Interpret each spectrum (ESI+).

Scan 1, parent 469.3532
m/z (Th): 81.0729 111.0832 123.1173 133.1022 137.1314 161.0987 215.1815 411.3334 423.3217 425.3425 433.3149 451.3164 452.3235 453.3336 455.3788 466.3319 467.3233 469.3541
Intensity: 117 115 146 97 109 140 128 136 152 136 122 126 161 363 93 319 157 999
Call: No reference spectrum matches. No formula scored well. Low-mass fragments fit 123.1173 C9H15+. Retention time: 7.5 min.

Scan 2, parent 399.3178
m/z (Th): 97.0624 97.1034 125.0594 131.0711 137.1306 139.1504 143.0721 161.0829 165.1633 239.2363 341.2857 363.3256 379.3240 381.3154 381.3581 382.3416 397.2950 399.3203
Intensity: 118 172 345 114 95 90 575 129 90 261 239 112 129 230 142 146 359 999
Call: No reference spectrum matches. No formula scored well. Low-mass fragments fit 165.1633 C12H21+, 125.0594 C7H9O2+. Retention time: 7.5 min.

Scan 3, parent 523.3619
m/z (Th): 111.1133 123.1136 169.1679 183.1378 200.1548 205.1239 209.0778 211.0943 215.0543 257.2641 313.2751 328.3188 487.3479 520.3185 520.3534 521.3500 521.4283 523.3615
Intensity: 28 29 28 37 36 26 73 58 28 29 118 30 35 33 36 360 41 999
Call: Ion formula probably C28H52NaO7+. This scan alone may not settle the call. Retention time: 7.5 min.

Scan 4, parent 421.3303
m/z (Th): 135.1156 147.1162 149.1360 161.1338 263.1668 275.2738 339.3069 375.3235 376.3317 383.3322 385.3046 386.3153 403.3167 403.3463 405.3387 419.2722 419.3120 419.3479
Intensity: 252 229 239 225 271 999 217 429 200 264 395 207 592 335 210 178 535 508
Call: Ion formula probably C26H45O4+. Retention time: 7.5 min.

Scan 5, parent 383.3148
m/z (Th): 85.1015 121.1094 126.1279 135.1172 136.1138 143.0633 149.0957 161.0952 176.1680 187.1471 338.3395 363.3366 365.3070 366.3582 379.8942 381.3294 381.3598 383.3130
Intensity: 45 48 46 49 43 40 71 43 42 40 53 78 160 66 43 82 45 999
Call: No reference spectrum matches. No formula scored well. Low-mass fragments fit 149.0957 C10H13O+, 135.1172 C10H15+, 126.1279 C8H16N+, 85.1015 C6H13+. Retention time: 7.5 min.

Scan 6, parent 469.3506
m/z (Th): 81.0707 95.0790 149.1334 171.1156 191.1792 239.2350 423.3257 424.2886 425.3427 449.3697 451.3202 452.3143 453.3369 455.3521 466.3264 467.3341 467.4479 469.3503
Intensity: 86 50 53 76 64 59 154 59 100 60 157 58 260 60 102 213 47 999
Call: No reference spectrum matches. No formula scored well. Retention time: 7.5 min.

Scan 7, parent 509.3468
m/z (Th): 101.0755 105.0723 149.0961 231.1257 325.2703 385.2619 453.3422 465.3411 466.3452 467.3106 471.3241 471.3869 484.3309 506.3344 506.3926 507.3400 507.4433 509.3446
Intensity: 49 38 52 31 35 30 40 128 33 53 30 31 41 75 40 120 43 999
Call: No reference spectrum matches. No formula scored well. Low-mass fragments fit 149.0961 C10H13O+. Retention time: 7.5 min.

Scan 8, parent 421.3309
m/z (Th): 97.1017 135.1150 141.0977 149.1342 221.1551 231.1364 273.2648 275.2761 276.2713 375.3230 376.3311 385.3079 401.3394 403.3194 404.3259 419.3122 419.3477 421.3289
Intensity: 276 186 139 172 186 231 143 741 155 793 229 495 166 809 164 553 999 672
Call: Ion formula probably C26H45O4+. Retention time: 7.5 min.
